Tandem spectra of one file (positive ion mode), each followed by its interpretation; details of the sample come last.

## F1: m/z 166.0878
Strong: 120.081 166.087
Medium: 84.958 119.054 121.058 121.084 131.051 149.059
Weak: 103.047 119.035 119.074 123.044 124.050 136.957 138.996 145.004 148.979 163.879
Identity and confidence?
C9H12NO2+; most likely C9H11NO2 as [M+H]+. No structure assigned. A better scan would help confirm this. RT = 0.5 min.
Ranked candidates: Cinnamic acid, O=C(O)C=Cc1ccccc1 as [M+NH4]+ 0.07 | Phenylalanine, NC(Cc1ccccc1)C(=O)O as [M+H]+ 0.06 | other 0.87
Peak assignments: 120.081 = C8H10N+ (loss of CH2O2) | 131.051 = C9H7O+ (loss of H2O + NH3) | 149.059 = C9H9O2+ (loss of NH3) | 166.087 = C9H12NO2+ (precursor)

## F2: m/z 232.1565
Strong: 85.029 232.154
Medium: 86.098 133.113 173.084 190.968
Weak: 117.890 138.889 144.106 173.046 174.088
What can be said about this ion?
The ion is C11H22NO4+. A better scan would help confirm this. RT = 1.2 min.
Peak assignments: 85.029 = C4H5O2+ | 86.098 = C5H12N+ | 232.154 = C11H22NO4+ (precursor)

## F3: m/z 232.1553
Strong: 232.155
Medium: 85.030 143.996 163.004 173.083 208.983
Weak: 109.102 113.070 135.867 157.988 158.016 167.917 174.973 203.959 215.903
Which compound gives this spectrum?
The ion is C11H22NO4+. A better scan would help confirm this. RT = 1.2 min

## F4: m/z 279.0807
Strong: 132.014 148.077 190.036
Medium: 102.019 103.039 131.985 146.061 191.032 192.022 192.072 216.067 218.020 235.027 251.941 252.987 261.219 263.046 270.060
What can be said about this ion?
By mass alone: 103.039 C4H7O3+, 102.019 C3H4NO3+. Formula: undetermined. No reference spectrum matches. RT = 2.3 min

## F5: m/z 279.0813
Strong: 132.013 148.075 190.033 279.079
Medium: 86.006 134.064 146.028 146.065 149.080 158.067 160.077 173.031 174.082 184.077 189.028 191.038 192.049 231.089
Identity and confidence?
The ion is C13H15N2O3S+. Class: Carboxylic acids and derivatives. RT = 2.5 min.
Peak assignments: 86.006 = C3H4NS+ | 146.028 = C5H8NO2S+ | 148.075 = C9H10NO+ | 160.077 = C10H10NO+ | 184.077 = C12H10NO+ (loss of CH5NO2S) | 190.033 = C10H8NOS+ (loss of C3H7NO2) | 192.049 = C10H10NOS+ (loss of C3H5NO2)

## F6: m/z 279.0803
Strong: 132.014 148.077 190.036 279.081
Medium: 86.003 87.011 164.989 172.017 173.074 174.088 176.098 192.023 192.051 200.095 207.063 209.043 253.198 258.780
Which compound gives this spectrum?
The ion is C13H15N2O3S+. A better scan would help confirm this. RT = 2.6 min

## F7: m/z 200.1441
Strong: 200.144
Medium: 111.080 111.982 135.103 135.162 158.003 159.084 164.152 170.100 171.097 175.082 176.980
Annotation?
Best ion formula, uncertain: C14H18N+. A better scan would help confirm this. RT = 4.5 min

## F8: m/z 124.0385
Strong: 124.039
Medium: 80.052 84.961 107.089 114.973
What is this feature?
Best ion formula, uncertain: C6H6NO2+. A better scan would help confirm this. RT = 5.2 min

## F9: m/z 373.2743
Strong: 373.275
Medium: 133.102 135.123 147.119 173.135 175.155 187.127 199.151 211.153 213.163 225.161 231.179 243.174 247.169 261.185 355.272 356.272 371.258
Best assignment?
Best ion formula, uncertain: C24H37O3+. RT = 5.8 min

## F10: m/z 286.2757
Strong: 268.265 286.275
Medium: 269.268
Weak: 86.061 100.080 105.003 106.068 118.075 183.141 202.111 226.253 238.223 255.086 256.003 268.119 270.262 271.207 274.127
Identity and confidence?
Best ion formula, uncertain: C17H36NO2+. A better scan would help confirm this. RT = 7.2 min.
Peak assignments: 226.253 = C15H32N+ (loss of C2H4O2) | 268.265 = C17H34NO+ (loss of H2O) | 286.275 = C17H36NO2+ (precursor)

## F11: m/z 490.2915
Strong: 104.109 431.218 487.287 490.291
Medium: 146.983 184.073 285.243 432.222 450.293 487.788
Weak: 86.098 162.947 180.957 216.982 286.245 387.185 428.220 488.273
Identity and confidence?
A weak lead: LPC 14:0, C22H46NO7P, [M+Na]+. RT = 7.5 min

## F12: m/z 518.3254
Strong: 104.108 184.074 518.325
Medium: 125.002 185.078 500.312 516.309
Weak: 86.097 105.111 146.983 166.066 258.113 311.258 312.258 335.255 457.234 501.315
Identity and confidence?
C26H49NO7P+; most likely C26H48NO7P as [M+H]+. No structure assigned. Class: Glycerophospholipids. RT = 7.6 min.
Peak assignments: 86.097 = C5H12N+ | 104.108 = C5H14NO+ | 184.074 = C5H15NO4P+ | 311.258 = C19H35O3+ | 500.312 = C26H47NO6P+ (loss of H2O) | 518.325 = C26H49NO7P+ (precursor)

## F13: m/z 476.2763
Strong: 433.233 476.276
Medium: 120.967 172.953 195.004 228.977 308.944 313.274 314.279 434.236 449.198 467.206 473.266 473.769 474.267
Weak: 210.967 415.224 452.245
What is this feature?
Likely the lipid LPE 16:0 (C21H44NO7P, [M+Na]+). RT = 8.2 min

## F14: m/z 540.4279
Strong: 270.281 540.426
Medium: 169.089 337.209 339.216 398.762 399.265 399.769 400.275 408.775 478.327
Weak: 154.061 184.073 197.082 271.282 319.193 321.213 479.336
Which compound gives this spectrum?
Ranked ion formulas (unconfirmed): C31H58NO6+, score 0.36. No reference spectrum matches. RT = 9.7 min

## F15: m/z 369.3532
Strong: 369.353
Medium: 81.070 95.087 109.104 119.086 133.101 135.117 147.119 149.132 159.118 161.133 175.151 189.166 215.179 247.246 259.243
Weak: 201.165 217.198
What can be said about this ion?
The ion is C27H45+. Class: Steroids and steroid derivatives. RT = 10.8 min.
Peak assignments: 81.070 = C6H9+ | 119.086 = C9H11+ | 133.101 = C10H13+ | 135.117 = C10H15+ | 149.132 = C11H17+ | 159.118 = C12H15+ | 161.133 = C12H17+ | 189.166 = C14H21+ | 201.165 = C15H21+ | 215.179 = C16H23+ | 259.243 = C19H31+ | 369.353 = C27H45+ (precursor)

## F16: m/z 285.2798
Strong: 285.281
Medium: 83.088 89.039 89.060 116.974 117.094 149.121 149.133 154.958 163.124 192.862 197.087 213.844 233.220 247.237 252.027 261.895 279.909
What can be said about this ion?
Best ion formula, uncertain: C18H37O2+. RT = 11.4 min

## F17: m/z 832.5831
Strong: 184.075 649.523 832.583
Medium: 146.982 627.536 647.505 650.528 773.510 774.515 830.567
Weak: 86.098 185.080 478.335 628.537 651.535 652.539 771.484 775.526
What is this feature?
Best ion formula, uncertain: C46H84NNaO8P+. Class: Glycerophospholipids. RT = 13.1 min.
Peak assignments: 146.982 = C2H5NaO4P+ | 773.510 = C43H75NaO8P+ (loss of C3H9N) | 775.526 = C43H77NaO8P+ (loss of C3H7N) | 832.583 = C46H84NNaO8P+ (precursor)

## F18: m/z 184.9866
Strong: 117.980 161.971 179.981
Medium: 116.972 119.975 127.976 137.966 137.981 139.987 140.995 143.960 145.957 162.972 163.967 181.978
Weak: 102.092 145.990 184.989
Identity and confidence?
Reads as inorganic or metal-containing ion. RT = 13.3 min

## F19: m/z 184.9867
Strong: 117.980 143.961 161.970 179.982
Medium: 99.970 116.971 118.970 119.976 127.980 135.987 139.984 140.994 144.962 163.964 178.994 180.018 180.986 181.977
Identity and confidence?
Reads as inorganic or metal-containing ion. RT = 13.3 min

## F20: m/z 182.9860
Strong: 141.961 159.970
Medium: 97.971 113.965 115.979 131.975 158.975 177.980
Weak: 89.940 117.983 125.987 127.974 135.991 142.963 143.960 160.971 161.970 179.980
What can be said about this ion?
Reads as inorganic or metal-containing ion. RT = 13.4 min

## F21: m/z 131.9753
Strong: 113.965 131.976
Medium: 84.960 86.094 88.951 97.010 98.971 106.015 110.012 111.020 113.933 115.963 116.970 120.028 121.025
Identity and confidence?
Likely iron adduct ion: FeC2H6NO2+. A better scan would help confirm this. RT = 13.4 min

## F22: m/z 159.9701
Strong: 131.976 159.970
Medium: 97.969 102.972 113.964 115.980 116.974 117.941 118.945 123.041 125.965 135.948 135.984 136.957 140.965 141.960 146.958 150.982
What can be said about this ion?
Best ion formula, uncertain: C4H2NO4S+. RT = 13.4 min

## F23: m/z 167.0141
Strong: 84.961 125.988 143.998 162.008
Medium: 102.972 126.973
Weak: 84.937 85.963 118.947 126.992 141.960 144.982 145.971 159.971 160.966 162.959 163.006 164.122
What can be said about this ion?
Likely manganese adduct ion: MnC6H10NO+. RT = 13.5 min

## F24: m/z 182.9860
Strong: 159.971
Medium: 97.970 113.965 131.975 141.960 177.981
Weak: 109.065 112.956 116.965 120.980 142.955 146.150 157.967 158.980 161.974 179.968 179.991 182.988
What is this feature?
Reads as inorganic or metal-containing ion. RT = 14.7 min

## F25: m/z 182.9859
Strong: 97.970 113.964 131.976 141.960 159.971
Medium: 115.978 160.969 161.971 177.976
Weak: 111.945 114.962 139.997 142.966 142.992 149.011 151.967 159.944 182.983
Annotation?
Reads as inorganic or metal-containing ion. RT = 14.8 min

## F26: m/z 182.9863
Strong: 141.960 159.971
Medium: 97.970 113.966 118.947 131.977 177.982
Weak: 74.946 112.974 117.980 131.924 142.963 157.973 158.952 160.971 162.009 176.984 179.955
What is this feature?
Reads as inorganic or metal-containing ion. RT = 14.8 min

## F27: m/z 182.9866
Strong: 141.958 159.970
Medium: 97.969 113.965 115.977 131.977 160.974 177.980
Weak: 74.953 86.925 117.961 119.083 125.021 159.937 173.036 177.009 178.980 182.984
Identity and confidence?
Reads as inorganic or metal-containing ion. RT = 14.9 min

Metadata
Sample origin: Mus musculus
Acquired on: Bruker impact HD (Q-TOF)
Sample: material: colon; time: embryonic day 17.5
Study: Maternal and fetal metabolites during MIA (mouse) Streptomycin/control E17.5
